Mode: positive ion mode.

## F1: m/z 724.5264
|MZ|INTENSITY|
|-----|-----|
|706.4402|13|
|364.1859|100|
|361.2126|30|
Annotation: Best ion formula, uncertain: C41H75NO7P+. A better scan would help confirm this. Elutes at 20.2 min.

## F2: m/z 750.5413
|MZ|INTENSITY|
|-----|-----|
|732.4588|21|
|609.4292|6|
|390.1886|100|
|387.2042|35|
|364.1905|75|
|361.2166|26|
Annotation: Ion formula C43H77NO7P+; adduct and structure open. A better scan would help confirm this. Elutes at 20.2 min.

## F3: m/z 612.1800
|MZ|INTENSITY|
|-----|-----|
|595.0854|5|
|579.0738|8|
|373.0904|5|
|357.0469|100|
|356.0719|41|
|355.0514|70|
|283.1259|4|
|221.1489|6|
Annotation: Likely siloxane background ion. A better scan would help confirm this. (p = 0.86). Elutes at 20.3 min.

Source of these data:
Sample origin: Homo sapiens
Mass spectrometer: LTQ Velos ETD
Clinical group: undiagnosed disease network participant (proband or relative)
Method: LC-MS/MS lipidomics, positive mode
Material: blood plasma
Title: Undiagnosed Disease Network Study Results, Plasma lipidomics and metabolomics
